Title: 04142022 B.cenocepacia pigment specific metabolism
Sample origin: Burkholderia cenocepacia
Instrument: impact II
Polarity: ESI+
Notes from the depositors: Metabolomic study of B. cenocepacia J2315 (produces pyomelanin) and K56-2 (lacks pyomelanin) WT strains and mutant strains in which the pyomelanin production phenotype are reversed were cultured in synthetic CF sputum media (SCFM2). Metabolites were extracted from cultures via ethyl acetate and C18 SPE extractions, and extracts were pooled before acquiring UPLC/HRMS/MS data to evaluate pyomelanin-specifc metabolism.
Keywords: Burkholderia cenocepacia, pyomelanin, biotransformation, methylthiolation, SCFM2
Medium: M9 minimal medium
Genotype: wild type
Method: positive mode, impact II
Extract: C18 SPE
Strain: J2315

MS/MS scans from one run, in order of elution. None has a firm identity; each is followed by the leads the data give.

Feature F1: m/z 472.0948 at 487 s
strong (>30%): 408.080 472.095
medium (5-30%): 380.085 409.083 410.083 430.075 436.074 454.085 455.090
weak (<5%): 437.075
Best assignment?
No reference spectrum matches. Formula candidates: C25H18N3O5S+ (95% of fragment height). Mass differences fit H2O to 454.085, 2 H2O to 436.074, CH2O2 + H2O to 408.080.

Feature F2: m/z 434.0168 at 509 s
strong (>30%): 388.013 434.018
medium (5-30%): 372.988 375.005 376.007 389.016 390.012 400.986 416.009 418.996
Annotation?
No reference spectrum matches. No confident formula. Mass differences fit H2O to 416.009, CH2O2 to 388.013.

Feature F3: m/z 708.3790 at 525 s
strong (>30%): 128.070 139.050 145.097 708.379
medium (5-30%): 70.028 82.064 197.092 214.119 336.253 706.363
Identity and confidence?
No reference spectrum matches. No confident formula. Small ions: 82.064 C5H8N+, 70.028 C3H4NO+.

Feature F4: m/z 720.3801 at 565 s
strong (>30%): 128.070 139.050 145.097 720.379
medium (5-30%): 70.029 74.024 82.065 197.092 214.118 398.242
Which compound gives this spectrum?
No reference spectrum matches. No confident formula. Small ions: 145.097 C6H13N2O2+, 82.065 C5H8N+, 74.024 C2H4NO2+, 70.029 C3H4NO+.

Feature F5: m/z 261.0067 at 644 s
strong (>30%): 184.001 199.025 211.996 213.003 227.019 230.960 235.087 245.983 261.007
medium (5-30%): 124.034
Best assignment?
Tentatively CSC1=C(C)C(=O)C(SC)=C(SC)C1=O (C10H12O2S3, [M+H]+).
Candidates for C10H12O2S3 [M+H]+, with the chance of each: CSC1=C(C)C(=O)C(SC)=C(SC)C1=O (0.57); CSC1=C(C)C(SC)=C(SC)C(=O)C1=O (in silico) (0.04); not listed (0.39)
Annotated peaks: 261.007 = precursor; 245.983 = C9H10O2S3+•; 230.960 = C8H7O2S3+ loss of C2H6; 227.019 = C10H11O2S2+ loss of H2S; 213.003 = C9H9O2S2+ loss of CH4S; 211.996 = C9H8O2S2+•; 199.025 = C9H11OS2+ loss of CH2OS; 184.001 = C8H8OS2+•; 124.034 = C7H8S+•

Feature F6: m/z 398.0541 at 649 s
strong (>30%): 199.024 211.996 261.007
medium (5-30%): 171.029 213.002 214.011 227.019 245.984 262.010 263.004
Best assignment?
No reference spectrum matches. Formula candidates: C16H16NO9S+ (100% of fragment height).

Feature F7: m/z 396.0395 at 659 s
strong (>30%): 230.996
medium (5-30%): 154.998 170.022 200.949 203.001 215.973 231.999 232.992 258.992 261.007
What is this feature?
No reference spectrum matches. Formula candidates: C13H18NO9S2+ (100% of fragment height).

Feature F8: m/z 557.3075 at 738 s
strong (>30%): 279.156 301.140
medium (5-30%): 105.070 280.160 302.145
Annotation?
Ion formula probably C32H45O8+. Another ion of the same compound would help confirm this. Some main peaks are unassigned, so the spectrum may be mixed.

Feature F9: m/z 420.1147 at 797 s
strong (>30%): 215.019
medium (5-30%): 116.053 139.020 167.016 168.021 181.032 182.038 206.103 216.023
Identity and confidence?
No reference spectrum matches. No confident formula.

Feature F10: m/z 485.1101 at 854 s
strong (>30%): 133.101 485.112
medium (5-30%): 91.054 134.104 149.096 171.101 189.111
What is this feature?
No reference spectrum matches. No confident formula. Small ions: 133.101 C10H13+, 91.054 C7H7+.

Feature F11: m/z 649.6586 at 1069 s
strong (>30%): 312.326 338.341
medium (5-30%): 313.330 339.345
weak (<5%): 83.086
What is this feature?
Ion formula probably C42H85N2O2+.
Annotated peaks: 338.341 = C22H44NO+; 312.326 = C20H42NO+; 83.086 = C6H11+

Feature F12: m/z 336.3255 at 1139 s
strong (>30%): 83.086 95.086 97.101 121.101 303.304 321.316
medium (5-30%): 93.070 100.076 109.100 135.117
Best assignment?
Ion formula C22H42NO+; adduct and structure open.
Annotated peaks: 135.117 = C10H15+; 121.101 = C9H13+; 109.100 = C8H13+; 100.076 = C5H10NO+; 97.101 = C7H13+; 95.086 = C7H11+; 93.070 = C7H9+; 83.086 = C6H11+
